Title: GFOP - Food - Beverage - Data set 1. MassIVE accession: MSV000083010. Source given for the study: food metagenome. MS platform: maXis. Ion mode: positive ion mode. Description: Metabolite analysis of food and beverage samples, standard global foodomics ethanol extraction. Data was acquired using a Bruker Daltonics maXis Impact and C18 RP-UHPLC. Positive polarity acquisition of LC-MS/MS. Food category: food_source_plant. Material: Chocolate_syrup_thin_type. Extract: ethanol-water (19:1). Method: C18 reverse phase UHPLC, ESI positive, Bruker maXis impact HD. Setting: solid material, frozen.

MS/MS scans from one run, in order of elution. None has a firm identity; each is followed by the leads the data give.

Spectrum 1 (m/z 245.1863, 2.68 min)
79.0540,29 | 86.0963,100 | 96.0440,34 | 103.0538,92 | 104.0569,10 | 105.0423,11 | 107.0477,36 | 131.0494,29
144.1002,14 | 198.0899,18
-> Ion C12H25N2O3+, likely [M+H]+ of C12H24N2O3; structure open. Class: Carboxylic acids and derivatives. This scan alone may not settle the call. Confidence 0.87.
Ranked candidates for C12H24N2O3 [M+H]+: Isoleucylisoleucine, CCC(C)C(N)C(=O)NC(C(=O)O)C(C)CC, p=5% | Leucylleucine, CC(C)CC(N)C(=O)NC(CC(C)C)C(=O)O, p=4% | H-Leu-Ile-OH, CCC(C)C(NC(=O)C(N)CC(C)C)C(=O)O, p=4% | H-Ile-Leu-OH, CCC(C)C(N)C(=O)NC(CC(C)C)C(=O)O, p=4% | not listed, p=83%

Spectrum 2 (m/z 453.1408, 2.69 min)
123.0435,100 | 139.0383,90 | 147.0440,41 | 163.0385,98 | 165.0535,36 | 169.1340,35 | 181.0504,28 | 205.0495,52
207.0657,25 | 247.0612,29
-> Formula: undetermined. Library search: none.

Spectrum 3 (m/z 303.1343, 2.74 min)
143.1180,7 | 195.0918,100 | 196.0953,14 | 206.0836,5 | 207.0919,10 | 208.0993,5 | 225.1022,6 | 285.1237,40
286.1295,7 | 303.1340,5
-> Precursor loses H2O to 285.1237. [M+H]+ of C16H18N2O4; best candidate, uncertain: Aspergillspin B, OCC(O)C(O)CC(O)c1nccc2c1[nH]c1ccccc12. Class: Harmala alkaloids. Confidence 0.62.
Ranked candidates for C16H18N2O4 [M+H]+: Aspergillspin B, OCC(O)C(O)CC(O)c1nccc2c1[nH]c1ccccc12, p=62% | not listed, p=38%

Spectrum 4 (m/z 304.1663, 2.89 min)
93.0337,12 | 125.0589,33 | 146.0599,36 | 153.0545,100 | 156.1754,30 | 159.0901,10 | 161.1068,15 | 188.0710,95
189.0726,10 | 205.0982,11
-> [M+H]+ of C16H21N3O3; a weak lead is Val-trp, CC(C)C(N)C(=O)NC(Cc1c[nH]c2ccccc12)C(=O)O or something close to it. This scan alone may not settle the call. Confidence 0.58.
Ranked candidates for C16H21N3O3 [M+H]+: Val-trp, CC(C)C(N)C(=O)NC(Cc1c[nH]c2ccccc12)C(=O)O, p=58% | 2-(2-aminopentanoylamino)-3-(1H-indol-3-yl)propanoic acid, CCCC(N)C(=O)NC(Cc1c[nH]c2ccccc12)C(=O)O, p=6% | tryptophylvaline, CC(C)C(NC(=O)C(N)Cc1c[nH]c2ccccc12)C(=O)O, p=3% | not listed, p=33%

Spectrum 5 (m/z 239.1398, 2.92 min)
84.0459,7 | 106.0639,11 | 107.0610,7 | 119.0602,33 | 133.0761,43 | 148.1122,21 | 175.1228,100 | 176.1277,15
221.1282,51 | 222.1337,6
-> Precursor loses H2O to 221.1282, CH2O2 + H2O to 175.1228. Ion C12H19N2O3+, likely [M+H]+ of C12H18N2O3; structure open. This scan alone may not settle the call. Confidence 0.92.

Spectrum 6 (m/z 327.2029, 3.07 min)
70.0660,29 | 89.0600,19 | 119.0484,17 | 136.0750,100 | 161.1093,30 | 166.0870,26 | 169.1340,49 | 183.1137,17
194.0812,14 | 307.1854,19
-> Fragments with one fitting formula: 89.0600 C4H9O2+, 70.0660 C4H8N+. Possible markers: 89.0600 (polyethylene glycol unit), 70.0660 (proline immonium). Formula: undetermined. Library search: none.

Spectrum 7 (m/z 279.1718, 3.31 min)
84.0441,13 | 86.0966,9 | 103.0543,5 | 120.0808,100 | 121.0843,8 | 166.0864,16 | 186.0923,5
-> [M+H]+ of C15H22N2O3; a weak lead is 2-[[(2S)-2-amino-3-phenylpropanoyl]amino]hexanoic acid, CCCCC(NC(=O)C(N)Cc1ccccc1)C(=O)O or something close to it. Class: Carboxylic acids and derivatives. Confidence 0.52.

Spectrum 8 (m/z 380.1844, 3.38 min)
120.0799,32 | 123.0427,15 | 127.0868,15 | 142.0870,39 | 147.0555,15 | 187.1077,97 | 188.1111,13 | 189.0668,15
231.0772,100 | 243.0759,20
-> [M+H]+ of C18H25N3O6; a weak lead is Asp-Val-Phe, CC(C)C(NC(=O)C(N)CC(=O)O)C(=O)NC(Cc1ccccc1)C(=O)O or something close to it. Class: Polypeptides. This scan alone may not settle the call. Confidence 0.64.
Ranked candidates for C18H25N3O6 [M+H]+: Asp-Val-Phe, CC(C)C(NC(=O)C(N)CC(=O)O)C(=O)NC(Cc1ccccc1)C(=O)O, p=64% | not listed, p=36%

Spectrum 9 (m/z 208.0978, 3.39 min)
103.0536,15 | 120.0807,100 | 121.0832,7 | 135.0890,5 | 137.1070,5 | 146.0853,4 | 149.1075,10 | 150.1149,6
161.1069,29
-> Likely N-acetylphenylalanine, CC(=O)NC(Cc1ccccc1)C(=O)O (C11H13NO3, [M+H]+). Confidence 0.76.
Ranked candidates for C11H13NO3 [M+H]+: N-acetylphenylalanine, CC(=O)NC(Cc1ccccc1)C(=O)O, p=76% | not listed, p=24%

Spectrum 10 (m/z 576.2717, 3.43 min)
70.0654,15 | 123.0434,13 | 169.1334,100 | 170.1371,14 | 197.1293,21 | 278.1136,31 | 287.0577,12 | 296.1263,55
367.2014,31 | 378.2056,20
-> Ion C27H38N5O9+, likely [M+H]+ of C27H37N5O9; structure open. Confidence 0.77.
Ranked candidates for C27H37N5O9 [M+H]+: CC(C)C(NC(=O)C1CCCN1C(=O)C(CO)NC(=O)C1CCC(=O)N1)C(=O)NC(Cc1ccc(O)cc1)C(=O)O (in silico), p=11% | not listed, p=89%

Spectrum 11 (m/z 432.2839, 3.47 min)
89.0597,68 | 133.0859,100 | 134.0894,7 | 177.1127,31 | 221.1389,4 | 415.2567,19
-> Precursor loses NH3 to 415.2567. Likely Nonaethylene glycol, OCCOCCOCCOCCOCCOCCOCCOCCOCCO (C18H38O10, [M+NH4]+). Class: Organooxygen compounds. Confidence 0.87.
Ranked candidates for C18H38O10 [M+NH4]+: Nonaethylene glycol, OCCOCCOCCOCCOCCOCCOCCOCCOCCO, p=87% | not listed, p=13%

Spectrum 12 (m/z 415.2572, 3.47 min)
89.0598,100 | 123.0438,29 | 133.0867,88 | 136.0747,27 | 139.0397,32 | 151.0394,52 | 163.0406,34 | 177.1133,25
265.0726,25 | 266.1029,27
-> Likely Nonaethylene glycol, OCCOCCOCCOCCOCCOCCOCCOCCOCCO (C18H38O10, [M+H]+). Confidence 0.79.
Ranked candidates for C18H38O10 [M+H]+: Nonaethylene glycol, OCCOCCOCCOCCOCCOCCOCCOCCOCCO, p=79% | not listed, p=21%

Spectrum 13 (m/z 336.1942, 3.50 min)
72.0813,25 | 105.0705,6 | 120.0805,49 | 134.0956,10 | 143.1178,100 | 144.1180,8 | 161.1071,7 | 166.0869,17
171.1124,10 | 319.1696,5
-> Ion C17H26N3O4+, likely [M+H]+ of C17H25N3O4; structure open. Confidence 0.80.
Ranked candidates for C17H25N3O4 [M+H]+: Gly-Leu-Phe, CC(C)CC(NC(=O)CN)C(=O)NC(Cc1ccccc1)C(=O)O, p=22% | Val-Ala-Phe, CC(NC(=O)C(N)C(C)C)C(=O)NC(Cc1ccccc1)C(=O)O, p=15% | Ala-Val-Phe, CC(N)C(=O)NC(C(=O)NC(Cc1ccccc1)C(=O)O)C(C)C, p=6% | not listed, p=57%

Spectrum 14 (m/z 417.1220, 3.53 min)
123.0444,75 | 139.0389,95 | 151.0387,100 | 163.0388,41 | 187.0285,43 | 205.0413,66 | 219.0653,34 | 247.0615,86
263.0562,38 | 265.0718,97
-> Candidate ion formulas, none certain: C19H21N4O5S+, score 0.15. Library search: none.

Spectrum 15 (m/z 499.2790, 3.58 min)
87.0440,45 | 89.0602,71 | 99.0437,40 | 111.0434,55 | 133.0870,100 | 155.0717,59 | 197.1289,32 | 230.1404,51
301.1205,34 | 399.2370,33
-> Fragments with one fitting formula: 89.0602 C4H9O2+, 87.0440 C4H7O2+. Possible markers: 89.0602 (polyethylene glycol unit). Formula: undetermined. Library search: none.

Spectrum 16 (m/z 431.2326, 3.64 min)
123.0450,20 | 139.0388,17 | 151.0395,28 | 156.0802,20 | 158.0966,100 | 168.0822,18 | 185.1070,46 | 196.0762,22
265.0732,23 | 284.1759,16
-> Candidate ion formulas, none certain: C27H31N2O3+, score 0.18. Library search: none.

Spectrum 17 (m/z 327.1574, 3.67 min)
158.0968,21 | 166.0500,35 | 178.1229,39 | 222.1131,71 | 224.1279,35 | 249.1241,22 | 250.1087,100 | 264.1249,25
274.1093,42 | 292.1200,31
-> Precursor loses H2O + NH3 to 292.1200. Tentative composition C15H23N2O6+. This scan alone may not settle the call. Confidence 0.71.

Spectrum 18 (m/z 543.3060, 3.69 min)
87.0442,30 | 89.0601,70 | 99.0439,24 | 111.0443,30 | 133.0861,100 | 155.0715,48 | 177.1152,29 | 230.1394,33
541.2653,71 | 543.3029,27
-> Fragments with one fitting formula: 89.0601 C4H9O2+, 87.0442 C4H7O2+. Possible markers: 89.0601 (polyethylene glycol unit). Formula: undetermined. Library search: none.

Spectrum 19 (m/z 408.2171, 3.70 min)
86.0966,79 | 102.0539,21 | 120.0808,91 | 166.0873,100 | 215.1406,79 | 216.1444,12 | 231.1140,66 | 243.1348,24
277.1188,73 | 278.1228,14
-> Ion C20H30N3O6+, likely [M+H]+ of C20H29N3O6; structure open. Confidence 0.98.
Ranked candidates for C20H29N3O6 [M+H]+: Ile-Glu-Phe, CCC(C)C(N)C(=O)NC(CCC(=O)O)C(=O)NC(Cc1ccccc1)C(=O)O, p=17% | Leu-Glu-Phe, CC(C)CC(N)C(=O)NC(CCC(=O)O)C(=O)NC(Cc1ccccc1)C(=O)O, p=13% | not listed, p=70%

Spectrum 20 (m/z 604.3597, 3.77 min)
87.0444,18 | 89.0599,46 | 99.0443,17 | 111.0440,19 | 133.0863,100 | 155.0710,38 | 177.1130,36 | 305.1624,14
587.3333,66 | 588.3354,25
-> Precursor loses NH3 to 587.3333. Ion C26H54NO14+, likely [M+NH4]+ of C26H50O14; structure open. This scan alone may not settle the call. Confidence 0.83.

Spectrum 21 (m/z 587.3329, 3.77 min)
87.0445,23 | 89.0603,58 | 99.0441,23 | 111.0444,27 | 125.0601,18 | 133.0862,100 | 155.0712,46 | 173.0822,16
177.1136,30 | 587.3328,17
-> Ion C26H51O14+, likely [M+H]+ of C26H50O14; structure open. Confidence 0.71.

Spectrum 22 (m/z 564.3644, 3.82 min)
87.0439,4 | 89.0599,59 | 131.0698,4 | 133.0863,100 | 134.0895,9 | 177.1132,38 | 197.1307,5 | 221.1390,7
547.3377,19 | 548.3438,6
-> Precursor loses NH3 to 547.3377. Composition C24H54NO13+; not identified further. Class: Organooxygen compounds. This scan alone may not settle the call. Confidence 0.96.

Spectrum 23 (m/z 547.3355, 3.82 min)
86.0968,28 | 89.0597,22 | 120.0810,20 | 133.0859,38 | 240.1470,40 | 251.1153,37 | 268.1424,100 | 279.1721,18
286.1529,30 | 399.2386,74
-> Fragments with one fitting formula: 89.0597 C4H9O2+, 86.0968 C5H12N+. Possible markers: 89.0597 (polyethylene glycol unit), 86.0968 (leucine or isoleucine immonium). Formula: undetermined. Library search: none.

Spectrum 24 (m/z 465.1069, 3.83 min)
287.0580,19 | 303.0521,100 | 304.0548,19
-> Precursor loses C6H10O5 to 303.0521. Composition C21H21O12+; not identified further.

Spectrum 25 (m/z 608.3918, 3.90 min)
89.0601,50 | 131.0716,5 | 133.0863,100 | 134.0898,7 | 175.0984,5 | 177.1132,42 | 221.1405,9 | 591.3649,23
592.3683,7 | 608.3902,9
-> Precursor loses NH3 to 591.3649. Composition C26H58NO14+; not identified further. Class: Organooxygen compounds. This scan alone may not settle the call. Confidence 0.96.

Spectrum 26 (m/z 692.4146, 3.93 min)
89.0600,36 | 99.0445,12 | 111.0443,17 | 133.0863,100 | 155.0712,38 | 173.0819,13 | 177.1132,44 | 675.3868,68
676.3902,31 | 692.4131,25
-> Precursor loses NH3 to 675.3868. Tentative composition C30H62NO16+. Confidence 0.52.

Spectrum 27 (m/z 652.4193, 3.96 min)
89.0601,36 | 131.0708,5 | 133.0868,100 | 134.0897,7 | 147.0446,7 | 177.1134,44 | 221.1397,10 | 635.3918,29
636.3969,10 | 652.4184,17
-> Precursor loses NH3 to 635.3918. Tentative composition C28H62NO15+. This scan alone may not settle the call. Confidence 0.79.

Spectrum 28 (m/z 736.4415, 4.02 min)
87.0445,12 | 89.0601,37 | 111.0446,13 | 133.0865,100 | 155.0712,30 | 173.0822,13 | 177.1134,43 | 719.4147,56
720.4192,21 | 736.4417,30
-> Precursor loses NH3 to 719.4147. Fragments with one fitting formula: 89.0601 C4H9O2+, 87.0445 C4H7O2+. Possible markers: 89.0601 (polyethylene glycol unit). Candidate ion formulas, none certain: C43H62NO9+, score 0.30; C36H66NO14+, score 0.10. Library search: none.

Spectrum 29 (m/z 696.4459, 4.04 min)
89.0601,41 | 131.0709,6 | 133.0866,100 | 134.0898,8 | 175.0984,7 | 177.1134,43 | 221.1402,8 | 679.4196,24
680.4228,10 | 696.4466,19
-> Precursor loses NH3 to 679.4196. Tentative composition C30H66NO16+. This scan alone may not settle the call. Confidence 0.57.

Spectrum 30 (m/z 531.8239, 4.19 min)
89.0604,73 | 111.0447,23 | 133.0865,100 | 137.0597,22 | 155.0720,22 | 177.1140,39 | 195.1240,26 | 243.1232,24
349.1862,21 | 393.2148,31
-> Fragments with one fitting formula: 89.0604 C4H9O2+. Possible markers: 89.0604 (polyethylene glycol unit). Formula: undetermined. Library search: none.
